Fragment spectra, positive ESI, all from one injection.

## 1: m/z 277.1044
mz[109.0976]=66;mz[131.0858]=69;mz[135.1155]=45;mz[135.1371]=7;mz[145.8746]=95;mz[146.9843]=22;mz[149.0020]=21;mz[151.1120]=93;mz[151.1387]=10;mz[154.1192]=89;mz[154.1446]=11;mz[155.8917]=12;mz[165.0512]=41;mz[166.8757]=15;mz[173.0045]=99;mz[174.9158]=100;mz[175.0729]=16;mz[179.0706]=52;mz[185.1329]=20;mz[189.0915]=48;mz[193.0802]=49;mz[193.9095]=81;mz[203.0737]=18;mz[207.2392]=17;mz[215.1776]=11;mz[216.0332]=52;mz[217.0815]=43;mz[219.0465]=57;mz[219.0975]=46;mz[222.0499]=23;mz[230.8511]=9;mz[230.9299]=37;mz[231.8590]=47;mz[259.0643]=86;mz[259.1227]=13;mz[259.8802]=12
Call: Fragments with one fitting formula: 151.1120 C10H15O+, 131.0858 C10H11+. Retention 8.6 min.

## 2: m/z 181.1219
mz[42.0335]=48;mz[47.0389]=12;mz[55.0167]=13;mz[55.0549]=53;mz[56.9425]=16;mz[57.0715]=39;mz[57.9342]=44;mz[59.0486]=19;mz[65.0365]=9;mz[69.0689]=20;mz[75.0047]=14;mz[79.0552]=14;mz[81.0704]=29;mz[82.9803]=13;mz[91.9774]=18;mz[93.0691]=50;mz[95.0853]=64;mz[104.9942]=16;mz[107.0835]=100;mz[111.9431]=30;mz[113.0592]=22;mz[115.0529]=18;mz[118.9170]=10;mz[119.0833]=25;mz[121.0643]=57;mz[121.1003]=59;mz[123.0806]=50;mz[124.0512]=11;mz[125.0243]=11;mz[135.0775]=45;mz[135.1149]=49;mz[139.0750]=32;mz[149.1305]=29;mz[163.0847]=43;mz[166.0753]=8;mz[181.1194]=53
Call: Losses from the precursor: C3H6 to 139.0750, C2H4O2 to 121.1003, C5H8 to 113.0592. Fragments with one fitting formula: 123.0806 C8H11O+, 121.1003 C9H13+, 95.0853 C7H11+, 93.0691 C7H9+, 81.0704 C6H9+, 59.0486 C3H7O+, 55.0549 C4H7+. Retention 8.4 min.

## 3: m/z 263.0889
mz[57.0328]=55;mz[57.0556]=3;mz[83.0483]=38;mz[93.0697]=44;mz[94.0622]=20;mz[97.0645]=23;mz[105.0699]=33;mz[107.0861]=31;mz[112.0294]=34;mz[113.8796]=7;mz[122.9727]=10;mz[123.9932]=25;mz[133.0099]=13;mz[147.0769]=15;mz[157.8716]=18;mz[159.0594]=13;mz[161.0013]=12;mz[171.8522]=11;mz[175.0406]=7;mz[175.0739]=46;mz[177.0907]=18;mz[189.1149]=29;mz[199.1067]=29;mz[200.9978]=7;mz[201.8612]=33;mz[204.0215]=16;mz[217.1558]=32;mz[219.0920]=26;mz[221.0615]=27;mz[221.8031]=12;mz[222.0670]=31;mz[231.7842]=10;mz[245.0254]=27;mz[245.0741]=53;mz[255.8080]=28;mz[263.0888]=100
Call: Best ion formula, uncertain: C12H16NaO5+. Retention 9.2 min.

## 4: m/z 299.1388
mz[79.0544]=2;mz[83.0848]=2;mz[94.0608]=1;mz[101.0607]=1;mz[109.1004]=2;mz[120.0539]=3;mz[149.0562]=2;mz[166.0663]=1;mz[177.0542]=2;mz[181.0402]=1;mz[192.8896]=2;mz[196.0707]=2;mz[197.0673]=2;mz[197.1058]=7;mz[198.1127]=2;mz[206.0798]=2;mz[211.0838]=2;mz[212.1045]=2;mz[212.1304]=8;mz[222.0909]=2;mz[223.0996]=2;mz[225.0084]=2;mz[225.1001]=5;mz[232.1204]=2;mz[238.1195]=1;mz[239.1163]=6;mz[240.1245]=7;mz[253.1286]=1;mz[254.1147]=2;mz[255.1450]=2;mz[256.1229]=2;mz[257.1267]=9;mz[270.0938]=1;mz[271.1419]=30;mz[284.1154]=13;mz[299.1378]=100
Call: Best ion formula, uncertain: C17H19N2O3+. A better scan would help confirm this. Retention 8.2 min.

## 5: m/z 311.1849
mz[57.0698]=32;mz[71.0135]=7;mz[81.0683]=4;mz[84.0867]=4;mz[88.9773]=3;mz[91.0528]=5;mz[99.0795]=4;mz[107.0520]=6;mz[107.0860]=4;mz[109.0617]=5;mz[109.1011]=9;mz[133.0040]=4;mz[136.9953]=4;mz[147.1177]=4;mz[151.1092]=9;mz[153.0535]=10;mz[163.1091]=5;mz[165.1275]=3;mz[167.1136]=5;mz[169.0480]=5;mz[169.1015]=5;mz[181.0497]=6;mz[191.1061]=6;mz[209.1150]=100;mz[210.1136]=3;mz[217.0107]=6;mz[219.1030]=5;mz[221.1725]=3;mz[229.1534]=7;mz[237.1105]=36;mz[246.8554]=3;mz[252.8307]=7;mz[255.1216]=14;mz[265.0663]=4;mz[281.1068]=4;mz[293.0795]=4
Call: Best ion formula, uncertain: C17H27O5+. Much of the strong signal is not assigned to this ion. Retention 9.8 min.

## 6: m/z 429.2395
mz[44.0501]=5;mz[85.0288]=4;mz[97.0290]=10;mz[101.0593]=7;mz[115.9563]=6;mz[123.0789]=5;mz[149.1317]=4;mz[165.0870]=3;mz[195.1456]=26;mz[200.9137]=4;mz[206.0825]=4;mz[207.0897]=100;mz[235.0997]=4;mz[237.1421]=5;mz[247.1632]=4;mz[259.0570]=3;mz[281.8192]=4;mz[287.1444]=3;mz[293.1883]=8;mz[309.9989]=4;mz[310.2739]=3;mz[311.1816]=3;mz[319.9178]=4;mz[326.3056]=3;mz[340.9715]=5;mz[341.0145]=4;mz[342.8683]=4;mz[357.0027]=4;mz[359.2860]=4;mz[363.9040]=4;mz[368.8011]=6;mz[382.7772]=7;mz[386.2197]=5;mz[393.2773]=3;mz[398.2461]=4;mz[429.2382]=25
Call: Ion formula C25H29N6O+; adduct and structure open. Retention 9.3 min.

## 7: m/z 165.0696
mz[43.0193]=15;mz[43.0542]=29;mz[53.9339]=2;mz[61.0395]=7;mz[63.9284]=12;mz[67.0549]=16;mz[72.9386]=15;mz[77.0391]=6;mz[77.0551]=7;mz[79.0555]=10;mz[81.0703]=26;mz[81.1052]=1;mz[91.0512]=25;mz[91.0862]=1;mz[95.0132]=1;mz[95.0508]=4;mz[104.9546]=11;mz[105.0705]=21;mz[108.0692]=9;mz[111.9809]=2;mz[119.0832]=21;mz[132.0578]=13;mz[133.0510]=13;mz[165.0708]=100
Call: Best ion formula, uncertain: C13H9+. Retention 9.3 min.

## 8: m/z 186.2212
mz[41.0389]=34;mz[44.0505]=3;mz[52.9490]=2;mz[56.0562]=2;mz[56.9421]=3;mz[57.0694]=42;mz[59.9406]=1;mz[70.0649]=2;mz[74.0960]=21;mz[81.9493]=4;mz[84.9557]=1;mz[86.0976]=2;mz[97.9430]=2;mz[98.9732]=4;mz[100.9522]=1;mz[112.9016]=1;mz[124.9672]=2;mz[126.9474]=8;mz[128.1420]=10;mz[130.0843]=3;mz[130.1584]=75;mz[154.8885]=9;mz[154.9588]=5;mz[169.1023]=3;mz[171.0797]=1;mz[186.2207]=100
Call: Best ion formula, uncertain: C12H28N+. The call may need more than this one scan. Estimated probability 0.84. Retention 9.3 min.
Assigned peaks: m/z 186.2207 precursor; m/z 130.1584 C8H20N+ (C4H8 lost); m/z 74.0960 C4H12N+; m/z 57.0694 C4H9+; m/z 41.0389 C3H5+

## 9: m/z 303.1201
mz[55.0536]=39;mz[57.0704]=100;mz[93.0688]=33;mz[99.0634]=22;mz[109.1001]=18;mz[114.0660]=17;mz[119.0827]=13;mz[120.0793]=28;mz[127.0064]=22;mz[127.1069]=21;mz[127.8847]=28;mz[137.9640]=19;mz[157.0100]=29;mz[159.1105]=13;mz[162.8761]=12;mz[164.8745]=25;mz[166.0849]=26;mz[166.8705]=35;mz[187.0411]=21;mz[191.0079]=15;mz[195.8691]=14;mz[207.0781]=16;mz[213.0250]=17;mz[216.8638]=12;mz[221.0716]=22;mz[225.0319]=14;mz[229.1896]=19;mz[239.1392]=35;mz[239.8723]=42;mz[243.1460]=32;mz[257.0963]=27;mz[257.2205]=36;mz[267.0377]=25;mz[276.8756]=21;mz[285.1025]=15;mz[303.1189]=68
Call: Fragments with one fitting formula: 114.0660 C4H8N3O+, 57.0704 C4H9+, 55.0536 C4H7+. Retention 9.8 min.

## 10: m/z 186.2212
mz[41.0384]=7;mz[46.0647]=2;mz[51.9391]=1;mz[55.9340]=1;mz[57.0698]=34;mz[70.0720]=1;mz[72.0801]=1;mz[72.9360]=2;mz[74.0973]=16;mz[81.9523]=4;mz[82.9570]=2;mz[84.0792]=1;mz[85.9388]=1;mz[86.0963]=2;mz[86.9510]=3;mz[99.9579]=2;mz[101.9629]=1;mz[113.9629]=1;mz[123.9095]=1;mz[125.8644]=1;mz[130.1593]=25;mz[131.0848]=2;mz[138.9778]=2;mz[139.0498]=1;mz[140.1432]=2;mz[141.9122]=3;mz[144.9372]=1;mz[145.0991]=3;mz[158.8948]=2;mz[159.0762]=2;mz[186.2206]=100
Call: Best ion formula, uncertain: C12H28N+. The call may need more than this one scan. Estimated probability 0.83. Retention 8.5 min.
Assigned peaks: m/z 186.2206 precursor; m/z 130.1593 C8H20N+ (C4H8 lost); m/z 86.0963 C5H12N+; m/z 57.0698 C4H9+; m/z 46.0647 C2H8N+; m/z 41.0384 C3H5+

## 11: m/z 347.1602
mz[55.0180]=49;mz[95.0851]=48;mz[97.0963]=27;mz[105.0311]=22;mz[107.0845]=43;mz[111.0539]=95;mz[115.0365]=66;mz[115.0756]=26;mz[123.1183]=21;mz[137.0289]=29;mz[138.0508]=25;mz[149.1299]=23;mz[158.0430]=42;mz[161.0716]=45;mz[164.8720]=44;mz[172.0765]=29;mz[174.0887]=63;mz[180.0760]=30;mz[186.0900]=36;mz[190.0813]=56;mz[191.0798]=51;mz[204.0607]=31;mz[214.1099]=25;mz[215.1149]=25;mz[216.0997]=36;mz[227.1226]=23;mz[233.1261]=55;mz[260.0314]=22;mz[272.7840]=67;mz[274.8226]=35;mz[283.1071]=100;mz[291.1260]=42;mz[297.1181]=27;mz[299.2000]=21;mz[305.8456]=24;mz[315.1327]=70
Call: Best ion formula, uncertain: C18H23N2O5+. Retention 8.3 min.

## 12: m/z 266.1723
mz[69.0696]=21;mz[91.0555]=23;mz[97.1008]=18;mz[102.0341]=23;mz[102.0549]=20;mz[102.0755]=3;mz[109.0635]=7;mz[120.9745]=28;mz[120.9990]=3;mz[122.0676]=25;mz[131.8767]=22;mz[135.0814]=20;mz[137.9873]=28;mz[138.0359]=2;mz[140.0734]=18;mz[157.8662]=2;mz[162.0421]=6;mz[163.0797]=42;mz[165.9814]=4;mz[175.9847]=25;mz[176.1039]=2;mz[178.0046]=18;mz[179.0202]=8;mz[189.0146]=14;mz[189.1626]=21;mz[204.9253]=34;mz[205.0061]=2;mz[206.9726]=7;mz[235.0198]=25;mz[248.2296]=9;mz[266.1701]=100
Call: Fragments with one fitting formula: 102.0549 C4H8NO2+, 97.1008 C7H13+, 69.0696 C5H9+. Retention 9.1 min.

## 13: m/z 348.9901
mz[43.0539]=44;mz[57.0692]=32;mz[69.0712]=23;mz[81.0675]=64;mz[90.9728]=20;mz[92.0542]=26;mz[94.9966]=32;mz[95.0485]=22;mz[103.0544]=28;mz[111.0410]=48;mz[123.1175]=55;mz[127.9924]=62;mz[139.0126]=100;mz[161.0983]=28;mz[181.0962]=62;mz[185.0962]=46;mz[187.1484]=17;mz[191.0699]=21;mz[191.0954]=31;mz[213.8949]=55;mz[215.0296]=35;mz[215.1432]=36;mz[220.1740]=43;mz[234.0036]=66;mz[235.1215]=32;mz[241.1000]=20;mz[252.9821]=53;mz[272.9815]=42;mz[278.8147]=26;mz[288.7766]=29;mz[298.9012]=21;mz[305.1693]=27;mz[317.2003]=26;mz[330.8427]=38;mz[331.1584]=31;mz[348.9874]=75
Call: Fragments with one fitting formula: 103.0544 C8H7+, 57.0692 C4H9+, 43.0539 C3H7+. Retention 9.7 min.

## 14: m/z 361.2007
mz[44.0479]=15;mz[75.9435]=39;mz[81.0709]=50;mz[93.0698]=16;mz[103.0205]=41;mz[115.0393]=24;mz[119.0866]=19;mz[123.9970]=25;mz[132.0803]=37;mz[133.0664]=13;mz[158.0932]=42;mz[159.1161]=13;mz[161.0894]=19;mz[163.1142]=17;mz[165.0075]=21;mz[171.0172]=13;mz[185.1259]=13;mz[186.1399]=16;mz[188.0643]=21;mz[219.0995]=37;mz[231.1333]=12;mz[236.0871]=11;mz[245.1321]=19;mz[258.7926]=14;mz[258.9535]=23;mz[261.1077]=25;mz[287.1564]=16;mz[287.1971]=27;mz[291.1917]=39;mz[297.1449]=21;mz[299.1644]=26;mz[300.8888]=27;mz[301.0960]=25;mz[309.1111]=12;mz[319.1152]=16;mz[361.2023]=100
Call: Best ion formula, uncertain: C21H29O5+. Retention 8.3 min.

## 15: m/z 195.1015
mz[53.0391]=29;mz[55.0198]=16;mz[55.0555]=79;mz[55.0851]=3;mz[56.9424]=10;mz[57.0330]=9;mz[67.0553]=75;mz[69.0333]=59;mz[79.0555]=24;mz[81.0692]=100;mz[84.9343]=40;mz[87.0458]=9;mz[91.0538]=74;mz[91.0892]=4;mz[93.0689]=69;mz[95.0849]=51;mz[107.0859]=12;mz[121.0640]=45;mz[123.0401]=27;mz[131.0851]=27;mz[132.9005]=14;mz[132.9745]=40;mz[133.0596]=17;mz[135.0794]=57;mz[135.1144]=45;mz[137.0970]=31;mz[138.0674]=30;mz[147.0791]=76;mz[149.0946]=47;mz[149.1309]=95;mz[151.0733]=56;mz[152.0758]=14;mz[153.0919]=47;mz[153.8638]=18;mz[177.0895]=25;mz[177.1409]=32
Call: Ion formula C11H15O3+; adduct and structure open. Retention 8.6 min.

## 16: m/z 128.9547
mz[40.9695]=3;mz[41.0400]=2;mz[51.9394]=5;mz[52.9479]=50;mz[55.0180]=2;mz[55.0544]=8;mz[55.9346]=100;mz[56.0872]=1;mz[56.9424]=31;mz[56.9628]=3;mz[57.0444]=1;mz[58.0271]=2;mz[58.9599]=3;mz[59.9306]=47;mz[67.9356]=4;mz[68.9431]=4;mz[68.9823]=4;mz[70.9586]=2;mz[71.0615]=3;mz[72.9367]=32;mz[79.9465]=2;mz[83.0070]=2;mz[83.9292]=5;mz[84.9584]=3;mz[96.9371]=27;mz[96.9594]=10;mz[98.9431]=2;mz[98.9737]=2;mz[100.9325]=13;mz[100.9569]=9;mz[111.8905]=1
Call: Likely inorganic or metal-containing ion. Estimated probability 0.80. Retention 8.8 min.

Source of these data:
Species: Homo sapiens
Instrument: 6545 Q-TOF LC/MS
Data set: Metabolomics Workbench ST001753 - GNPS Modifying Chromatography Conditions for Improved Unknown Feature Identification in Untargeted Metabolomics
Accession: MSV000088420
